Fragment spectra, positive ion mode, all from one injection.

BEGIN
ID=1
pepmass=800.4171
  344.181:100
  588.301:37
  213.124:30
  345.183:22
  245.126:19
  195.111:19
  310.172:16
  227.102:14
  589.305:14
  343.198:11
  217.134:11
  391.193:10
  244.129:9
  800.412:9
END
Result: Ion C39H58N7O11+, likely [M+H]+ of C39H57N7O11; structure open. Likely class: Carboxylic acids and derivatives. Eluted at 3.9 min.
Annotated peaks: 213.124: C10H17N2O3+; 217.134: C13H17N2O+; 310.172: C10H24N5O6+; 800.412: precursor

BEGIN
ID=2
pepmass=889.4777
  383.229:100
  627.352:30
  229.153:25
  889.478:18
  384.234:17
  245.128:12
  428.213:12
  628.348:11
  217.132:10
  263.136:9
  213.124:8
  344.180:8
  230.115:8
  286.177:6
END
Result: [M+H]+ of C46H64N8O10; a weak lead is CCC(C)C(NC(=O)C1CCCN1C(=O)CNC(=O)C1CCCN1C(=O)C(Cc1ccccc1)NC(=O)C1CCCN1C(=O)C(Cc1ccc(O)cc1)NC(=O)C(N)C(C)C)C(=O)O or something close to it. Likely class: Carboxylic acids and derivatives. Eluted at 4.0 min.
Annotated peaks: 213.124: C10H17N2O3+; 889.478: precursor
Possible structures for C46H64N8O10 [M+H]+ (probability): CCC(C)C(NC(=O)C1CCCN1C(=O)CNC(=O)C1CCCN1C(=O)C(Cc1ccccc1)NC(=O)C1CCCN1C(=O)C(Cc1ccc(O)cc1)NC(=O)C(N)C(C)C)C(=O)O, p=38%; not listed, p=62%

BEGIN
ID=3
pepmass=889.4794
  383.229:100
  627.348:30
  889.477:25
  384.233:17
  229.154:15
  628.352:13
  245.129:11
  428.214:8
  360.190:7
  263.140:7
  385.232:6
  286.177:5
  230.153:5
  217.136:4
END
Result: [M+H]+ of C46H64N8O10; a weak lead is CCC(C)C(NC(=O)C1CCCN1C(=O)CNC(=O)C1CCCN1C(=O)C(Cc1ccccc1)NC(=O)C1CCCN1C(=O)C(Cc1ccc(O)cc1)NC(=O)C(N)C(C)C)C(=O)O or something close to it. Likely class: Carboxylic acids and derivatives. Eluted at 4.0 min.
Annotated peaks: 217.136: C13H17N2O+; 230.153: C15H20NO+; 889.477: precursor
Possible structures for C46H64N8O10 [M+H]+ (probability): CCC(C)C(NC(=O)C1CCCN1C(=O)CNC(=O)C1CCCN1C(=O)C(Cc1ccccc1)NC(=O)C1CCCN1C(=O)C(Cc1ccc(O)cc1)NC(=O)C(N)C(C)C)C(=O)O, p=38%; not listed, p=62%

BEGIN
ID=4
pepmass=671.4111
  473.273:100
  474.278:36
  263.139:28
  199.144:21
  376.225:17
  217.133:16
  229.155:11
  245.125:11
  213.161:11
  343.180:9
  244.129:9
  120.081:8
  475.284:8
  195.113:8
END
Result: [M+H]+ of C35H54N6O7; a weak lead is CC(C)CC(NC(=O)C(Cc1ccccc1)NC(=O)C1CCCN1C(=O)C1CCCN1C(=O)C(NC(=O)C(N)C(C)C)C(C)C)C(=O)O or something close to it. Likely class: Polypeptides. Eluted at 4.0 min.
Annotated peaks: 120.081: C8H10N+; 195.113: C10H15N2O2+; 199.144: C10H19N2O2+; 217.133: C13H17N2O+; 229.155: C11H21N2O3+; 244.129: C10H18N3O4+; 263.139: C14H19N2O3+
Possible structures for C35H54N6O7 [M+H]+ (probability): CC(C)CC(NC(=O)C(Cc1ccccc1)NC(=O)C1CCCN1C(=O)C1CCCN1C(=O)C(NC(=O)C(N)C(C)C)C(C)C)C(=O)O, p=54%; CCC(C)C(NC(=O)C(Cc1ccccc1)NC(=O)C1CCCN1C(=O)C1CCCN1C(=O)C(NC(=O)C(N)C(C)C)C(C)C)C(=O)O (in silico), p=5%; not listed, p=41%

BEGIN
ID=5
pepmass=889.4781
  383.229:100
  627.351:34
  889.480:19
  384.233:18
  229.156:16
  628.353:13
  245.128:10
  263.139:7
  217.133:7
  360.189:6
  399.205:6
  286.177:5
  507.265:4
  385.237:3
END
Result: [M+H]+ of C46H64N8O10; a weak lead is CCC(C)C(NC(=O)C1CCCN1C(=O)CNC(=O)C1CCCN1C(=O)C(Cc1ccccc1)NC(=O)C1CCCN1C(=O)C(Cc1ccc(O)cc1)NC(=O)C(N)C(C)C)C(=O)O or something close to it. Likely class: Carboxylic acids and derivatives. Eluted at 4.1 min.
Annotated peaks: 217.133: C13H17N2O+; 229.156: C11H21N2O3+; 889.480: precursor
Possible structures for C46H64N8O10 [M+H]+ (probability): CCC(C)C(NC(=O)C1CCCN1C(=O)CNC(=O)C1CCCN1C(=O)C(Cc1ccccc1)NC(=O)C1CCCN1C(=O)C(Cc1ccc(O)cc1)NC(=O)C(N)C(C)C)C(=O)O, p=38%; not listed, p=62%

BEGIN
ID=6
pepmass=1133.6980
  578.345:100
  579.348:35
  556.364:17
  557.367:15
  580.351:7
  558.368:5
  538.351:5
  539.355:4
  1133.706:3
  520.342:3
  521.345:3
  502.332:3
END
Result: The ion is C66H98N2NaO12+. Some main peaks are unassigned, so the spectrum may be mixed. Eluted at 5.6 min.

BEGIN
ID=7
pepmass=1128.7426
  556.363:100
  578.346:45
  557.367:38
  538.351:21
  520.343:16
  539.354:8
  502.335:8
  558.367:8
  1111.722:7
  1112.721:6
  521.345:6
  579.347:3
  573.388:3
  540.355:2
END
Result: Ion formula probably C66H102N3O12+. This ion alone may not settle the call. Some main peaks are unassigned, so the spectrum may be mixed. Eluted at 5.6 min.

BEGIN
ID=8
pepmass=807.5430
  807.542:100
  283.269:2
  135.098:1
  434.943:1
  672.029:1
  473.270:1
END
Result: The ion is C40H80NaO14+. This ion alone may not settle the call. Eluted at 8.4 min.

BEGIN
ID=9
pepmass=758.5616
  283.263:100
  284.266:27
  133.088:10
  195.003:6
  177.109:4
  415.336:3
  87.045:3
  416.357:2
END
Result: [M+NH4]+ of C38H76O13; probably CCCCCCCCCCCCCCCC(=O)OCCOCCOCCOCCOCCOCCOCCOCCOCCOCCOCCO or a near isomer. Likely class: Fatty Acyls. Eluted at 8.4 min.
Annotated peaks: 283.263: C18H35O2+
Possible structures for C38H76O13 [M+NH4]+ (probability): CCCCCCCCCCCCCCCC(=O)OCCOCCOCCOCCOCCOCCOCCOCCOCCOCCOCCO, p=71%; not listed, p=29%

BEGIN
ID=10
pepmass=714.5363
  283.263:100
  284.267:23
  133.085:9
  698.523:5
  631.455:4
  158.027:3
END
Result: [M+NH4]+ of C36H72O12; probably CCCCCCCCCCCCCCCC(=O)OCCOCCOCCOCCOCCOCCOCCOCCOCCOCCO or a near isomer. Likely class: Fatty Acyls. Eluted at 8.4 min.
Annotated peaks: 133.085: C6H13O3+; 283.263: C18H35O2+
Possible structures for C36H72O12 [M+NH4]+ (probability): CCCCCCCCCCCCCCCC(=O)OCCOCCOCCOCCOCCOCCOCCOCCOCCOCCO, p=73%; not listed, p=27%

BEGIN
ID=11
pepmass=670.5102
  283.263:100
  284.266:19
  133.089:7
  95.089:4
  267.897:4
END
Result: [M+NH4]+ of C34H68O11; probably CCCCCCCCCCCCCCCC(=O)OCCOCCOCCOCCOCCOCCOCCOCCOCCO or a near isomer. Likely class: Fatty Acyls. Eluted at 8.5 min.
Annotated peaks: 283.263: C18H35O2+
Possible structures for C34H68O11 [M+NH4]+ (probability): CCCCCCCCCCCCCCCC(=O)OCCOCCOCCOCCOCCOCCOCCOCCOCCO, p=70%; not listed, p=30%

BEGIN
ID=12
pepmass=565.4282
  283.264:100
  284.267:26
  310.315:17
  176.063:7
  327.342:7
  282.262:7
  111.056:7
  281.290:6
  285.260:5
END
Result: [M+H]+ of C30H60O9; probably CCCCCCCCCCCCCCCC(=O)OCCOCCOCCOCCOCCOCCOCCO or a near isomer. Eluted at 8.6 min.
Annotated peaks: 283.264: C18H35O2+; 285.260: C21H33+
Possible structures for C30H60O9 [M+H]+ (probability): CCCCCCCCCCCCCCCC(=O)OCCOCCOCCOCCOCCOCCOCCO, p=73%; not listed, p=27%

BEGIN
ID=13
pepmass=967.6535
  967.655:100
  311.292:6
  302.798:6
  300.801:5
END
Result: Ion formula probably C48H96NaO17+. This ion alone may not settle the call. Eluted at 9.0 min.

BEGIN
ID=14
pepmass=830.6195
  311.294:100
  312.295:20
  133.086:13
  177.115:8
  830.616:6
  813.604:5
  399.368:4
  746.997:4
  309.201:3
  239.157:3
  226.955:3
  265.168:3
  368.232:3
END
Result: [M+NH4]+ of C42H84O14; probably CCCCCCCCCCCCCCCCCC(=O)OCCOCCOCCOCCOCCOCCOCCOCCOCCOCCOCCOCCO or a near isomer. Likely class: Fatty Acyls. Eluted at 9.1 min.
Annotated peaks: 133.086: C6H13O3+; 311.294: C20H39O2+; 830.616: precursor
Possible structures for C42H84O14 [M+NH4]+ (probability): CCCCCCCCCCCCCCCCCC(=O)OCCOCCOCCOCCOCCOCCOCCOCCOCCOCCOCCOCCO, p=70%; not listed, p=30%

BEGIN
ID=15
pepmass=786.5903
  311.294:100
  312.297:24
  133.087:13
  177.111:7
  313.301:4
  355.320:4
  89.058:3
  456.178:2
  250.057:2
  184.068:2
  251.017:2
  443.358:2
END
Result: [M+NH4]+ of C40H80O13; a weak lead is CCCCCCCCCCCCCCCCCC(=O)OCCOCCOCCOCCOCCOCCOCCOCCOCCOCCOCCO or something close to it. Likely class: Fatty Acyls. Eluted at 9.2 min.
Annotated peaks: 133.087: C6H13O3+; 177.111: C8H17O4+; 311.294: C20H39O2+
Possible structures for C40H80O13 [M+NH4]+ (probability): CCCCCCCCCCCCCCCCCC(=O)OCCOCCOCCOCCOCCOCCOCCOCCOCCOCCOCCO, p=67%; not listed, p=33%

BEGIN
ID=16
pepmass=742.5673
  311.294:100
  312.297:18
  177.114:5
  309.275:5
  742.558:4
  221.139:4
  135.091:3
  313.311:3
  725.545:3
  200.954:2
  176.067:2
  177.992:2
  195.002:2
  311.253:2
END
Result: [M+NH4]+ of C38H76O12; a weak lead is CCCCCCCCCCCCCCCCCC(=O)OCCOCCOCCOCCOCCOCCOCCOCCOCCOCCO or something close to it. Likely class: Fatty Acyls. Eluted at 9.2 min.
Annotated peaks: 177.114: C8H17O4+; 311.294: C20H39O2+; 742.558: precursor
Possible structures for C38H76O12 [M+NH4]+ (probability): CCCCCCCCCCCCCCCCCC(=O)OCCOCCOCCOCCOCCOCCOCCOCCOCCOCCO, p=67%; not listed, p=33%

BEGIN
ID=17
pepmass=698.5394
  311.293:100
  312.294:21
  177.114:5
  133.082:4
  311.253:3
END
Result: [M+NH4]+ of C36H72O11; a weak lead is CCCCCCCCCCCCCCCCCC(=O)OCCOCCOCCOCCOCCOCCOCCOCCOCCO or something close to it. This scan alone may not settle the call. Eluted at 9.2 min.
Annotated peaks: 177.114: C8H17O4+; 311.293: C20H39O2+
Possible structures for C36H72O11 [M+NH4]+ (probability): CCCCCCCCCCCCCCCCCC(=O)OCCOCCOCCOCCOCCOCCOCCOCCOCCO, p=57%; not listed, p=43%

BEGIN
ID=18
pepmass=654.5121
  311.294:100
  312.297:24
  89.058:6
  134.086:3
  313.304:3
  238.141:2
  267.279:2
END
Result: [M+NH4]+ of C34H68O10; probably CCCCCCCCCCCCCCCCCC(=O)OCCOCCOCCOCCOCCOCCOCCOCCO or a near isomer. Likely class: Fatty Acyls. Eluted at 9.3 min.
Annotated peaks: 311.294: C20H39O2+
Possible structures for C34H68O10 [M+NH4]+ (probability): CCCCCCCCCCCCCCCCCC(=O)OCCOCCOCCOCCOCCOCCOCCOCCO, p=73%; not listed, p=27%

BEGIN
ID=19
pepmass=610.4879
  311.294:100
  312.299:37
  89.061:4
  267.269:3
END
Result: [M+NH4]+ of C32H64O9; a weak lead is CCCCCCCCCCCCCCCCCC(=O)OCCOCCOCCOCCOCCOCCOCCO or something close to it. Likely class: Fatty Acyls. Eluted at 9.3 min.
Annotated peaks: 311.294: C20H39O2+
Possible structures for C32H64O9 [M+NH4]+ (probability): CCCCCCCCCCCCCCCCCC(=O)OCCOCCOCCOCCOCCOCCOCCO, p=57%; not listed, p=43%

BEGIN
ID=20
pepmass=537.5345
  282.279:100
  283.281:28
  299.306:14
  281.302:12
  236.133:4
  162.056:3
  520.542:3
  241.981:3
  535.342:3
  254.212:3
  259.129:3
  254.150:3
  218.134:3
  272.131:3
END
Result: [M+H]+ of C34H68N2O2; a weak lead is N-[2-(hexadecanoylamino)ethyl]hexadecanamide, CCCCCCCCCCCCCCCC(=O)NCCNC(=O)CCCCCCCCCCCCCCC or something close to it. Likely class: Fatty Acyls. Eluted at 9.5 min.
Annotated peaks: 282.279: C18H36NO+; 299.306: C18H39N2O+
Possible structures for C34H68N2O2 [M+H]+ (probability): N-[2-(hexadecanoylamino)ethyl]hexadecanamide, CCCCCCCCCCCCCCCC(=O)NCCNC(=O)CCCCCCCCCCCCCCC, p=64%; not listed, p=36%

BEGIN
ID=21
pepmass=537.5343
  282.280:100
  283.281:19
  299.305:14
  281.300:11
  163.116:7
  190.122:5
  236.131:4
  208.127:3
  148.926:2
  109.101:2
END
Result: [M+H]+ of C34H68N2O2; a weak lead is N-[2-(hexadecanoylamino)ethyl]hexadecanamide, CCCCCCCCCCCCCCCC(=O)NCCNC(=O)CCCCCCCCCCCCCCC or something close to it. Likely class: Fatty Acyls. Eluted at 9.5 min.
Annotated peaks: 282.280: C18H36NO+; 299.305: C18H39N2O+
Possible structures for C34H68N2O2 [M+H]+ (probability): N-[2-(hexadecanoylamino)ethyl]hexadecanamide, CCCCCCCCCCCCCCCC(=O)NCCNC(=O)CCCCCCCCCCCCCCC, p=67%; not listed, p=33%

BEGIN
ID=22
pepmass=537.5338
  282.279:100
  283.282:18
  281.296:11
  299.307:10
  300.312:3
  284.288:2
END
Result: [M+H]+ of C34H68N2O2; a weak lead is N-[2-(hexadecanoylamino)ethyl]hexadecanamide, CCCCCCCCCCCCCCCC(=O)NCCNC(=O)CCCCCCCCCCCCCCC or something close to it. Likely class: Fatty Acyls. Eluted at 9.7 min.
Annotated peaks: 281.296: C18H37N2+; 282.279: C18H36NO+; 299.307: C18H39N2O+
Possible structures for C34H68N2O2 [M+H]+ (probability): N-[2-(hexadecanoylamino)ethyl]hexadecanamide, CCCCCCCCCCCCCCCC(=O)NCCNC(=O)CCCCCCCCCCCCCCC, p=68%; not listed, p=32%

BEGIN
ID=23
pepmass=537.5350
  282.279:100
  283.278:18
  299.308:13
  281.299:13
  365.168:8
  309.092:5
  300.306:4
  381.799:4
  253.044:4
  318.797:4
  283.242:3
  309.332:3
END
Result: [M+H]+ of C34H68N2O2; a weak lead is N-[2-(hexadecanoylamino)ethyl]hexadecanamide, CCCCCCCCCCCCCCCC(=O)NCCNC(=O)CCCCCCCCCCCCCCC or something close to it. Likely class: Fatty Acyls. This scan alone may not settle the call. Eluted at 10.2 min.
Annotated peaks: 282.279: C18H36NO+; 299.308: C18H39N2O+
Possible structures for C34H68N2O2 [M+H]+ (probability): N-[2-(hexadecanoylamino)ethyl]hexadecanamide, CCCCCCCCCCCCCCCC(=O)NCCNC(=O)CCCCCCCCCCCCCCC, p=58%; not listed, p=42%

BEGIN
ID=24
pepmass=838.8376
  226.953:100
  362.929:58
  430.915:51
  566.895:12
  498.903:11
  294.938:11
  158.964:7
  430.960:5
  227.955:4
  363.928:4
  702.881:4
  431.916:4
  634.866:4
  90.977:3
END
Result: Probably not a sample metabolite as such: salt cluster ion, C12H8O20F6Na11+. Eluted at 13.2 min.

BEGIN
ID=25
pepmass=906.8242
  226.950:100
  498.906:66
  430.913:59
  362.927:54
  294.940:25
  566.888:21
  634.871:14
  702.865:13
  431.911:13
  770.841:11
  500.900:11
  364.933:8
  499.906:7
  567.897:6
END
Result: Probably not a sample metabolite as such: salt cluster ion, C13H13O26Na14+. Eluted at 13.2 min.

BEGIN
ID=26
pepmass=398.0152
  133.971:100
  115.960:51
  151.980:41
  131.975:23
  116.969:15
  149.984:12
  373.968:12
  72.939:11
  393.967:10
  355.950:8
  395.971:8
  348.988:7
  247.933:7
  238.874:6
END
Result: Likely inorganic or metal-containing ion. Eluted at 13.6 min.

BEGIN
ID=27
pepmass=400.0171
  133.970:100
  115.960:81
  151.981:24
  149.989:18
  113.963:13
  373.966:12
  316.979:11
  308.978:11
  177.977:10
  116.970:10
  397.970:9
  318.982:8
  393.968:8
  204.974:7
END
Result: Likely inorganic or metal-containing ion. Eluted at 13.7 min.

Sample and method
Acquired on: maXis
Sample: treatment: Phenalanocholic acid; time: 1 h; setting: bioreactor
Data set: Bile Acid Bioreactor Samples
Keywords: Bile Acids
Repository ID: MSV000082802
